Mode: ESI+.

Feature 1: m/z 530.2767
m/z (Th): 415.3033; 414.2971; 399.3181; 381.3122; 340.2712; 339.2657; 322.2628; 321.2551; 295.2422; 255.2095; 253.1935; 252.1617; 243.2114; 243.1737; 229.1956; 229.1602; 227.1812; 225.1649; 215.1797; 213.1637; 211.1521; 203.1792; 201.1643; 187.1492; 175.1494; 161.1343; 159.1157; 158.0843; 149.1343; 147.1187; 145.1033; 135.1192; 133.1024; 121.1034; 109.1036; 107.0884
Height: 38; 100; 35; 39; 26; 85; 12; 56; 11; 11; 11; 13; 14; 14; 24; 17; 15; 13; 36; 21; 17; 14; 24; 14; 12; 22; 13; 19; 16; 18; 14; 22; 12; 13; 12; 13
label: -; -; -; -; -; C24H35O+; C16H36NO5+; -; C22H31+; C19H27+; C19H25+; -; C18H27+; C17H23O+; C17H25+; C16H21O+; -; C17H21+; C16H23+; C16H21+; C13H23S+; C15H23+; C15H21+; C14H19+; C13H19+; C12H17+; C12H15+; -; C11H17+; C11H15+; C11H13+; -; C10H13+; -; -; -
-> Tentatively glycodeoxycholic acid 3-sulfate, CC(CCC(=O)NCC(=O)O)C1CCC2C3CCC4CC(OS(=O)(=O)O)CCC4(C)C3CC(O)C12C (C26H43NO8S, [M+H]+). Likely class: Steroids and steroid derivatives. Observed at 272 s.
Ranked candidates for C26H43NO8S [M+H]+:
- glycodeoxycholic acid 3-sulfate, CC(CCC(=O)NCC(=O)O)C1CCC2C3CCC4CC(OS(=O)(=O)O)CCC4(C)C3CC(O)C12C 0.55
- CC(CCC(=O)NCC(=O)O)C1CCC2C3C(O)CC4CC(OS(=O)(=O)O)CCC4(C)C3CCC12C 0.09
- glycochenodeoxycholic acid 7-sulfate, CC(CCC(=O)NCC(=O)O)C1CCC2C3C(OS(=O)(=O)O)CC4CC(O)CCC4(C)C3CCC12C 0.05
- none of these 0.31

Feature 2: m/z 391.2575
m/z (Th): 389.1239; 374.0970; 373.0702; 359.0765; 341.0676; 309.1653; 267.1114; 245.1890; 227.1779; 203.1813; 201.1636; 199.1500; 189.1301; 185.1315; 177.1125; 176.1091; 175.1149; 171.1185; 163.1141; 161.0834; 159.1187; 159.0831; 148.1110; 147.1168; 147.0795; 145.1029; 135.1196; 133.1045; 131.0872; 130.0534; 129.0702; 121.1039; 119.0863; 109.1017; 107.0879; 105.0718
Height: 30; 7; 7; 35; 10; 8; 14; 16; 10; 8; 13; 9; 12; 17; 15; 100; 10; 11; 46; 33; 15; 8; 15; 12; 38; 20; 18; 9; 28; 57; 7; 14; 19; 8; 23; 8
label: -; -; -; -; -; -; -; -; -; C15H23+; C15H21+; C15H19+; C13H17O+; C14H17+; -; C11H14NO+; -; C13H15+; -; -; C12H15+; -; C10H14N+; C11H15+; C10H11O+; C11H13+; -; -; C10H11+; -; C10H9+; -; C9H11+; C8H13+; -; C8H9+
-> C22H35N2O4+; most likely C22H34N2O4 as [M+H]+. No structure assigned. This scan alone may not settle the call. Observed at 270 s.

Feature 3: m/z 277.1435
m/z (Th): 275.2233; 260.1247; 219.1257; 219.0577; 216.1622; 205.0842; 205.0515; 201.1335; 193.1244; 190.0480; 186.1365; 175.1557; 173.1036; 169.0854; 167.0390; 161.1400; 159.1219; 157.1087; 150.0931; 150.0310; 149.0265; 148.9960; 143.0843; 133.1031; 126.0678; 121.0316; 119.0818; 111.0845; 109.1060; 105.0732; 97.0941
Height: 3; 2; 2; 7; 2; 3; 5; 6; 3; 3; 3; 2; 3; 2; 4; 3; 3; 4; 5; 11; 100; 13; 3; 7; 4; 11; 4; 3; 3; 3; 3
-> C16H21O4+; most likely C16H20O4 as [M+H]+. No structure assigned. Some main peaks are unassigned, so the spectrum may be mixed. Observed at 265 s.

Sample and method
Source given for the study: animalia
Acquired on: maXis
Preparation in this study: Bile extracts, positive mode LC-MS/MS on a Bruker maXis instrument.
Material: bile
Method: positive mode LC-MS/MS, maXis
Study: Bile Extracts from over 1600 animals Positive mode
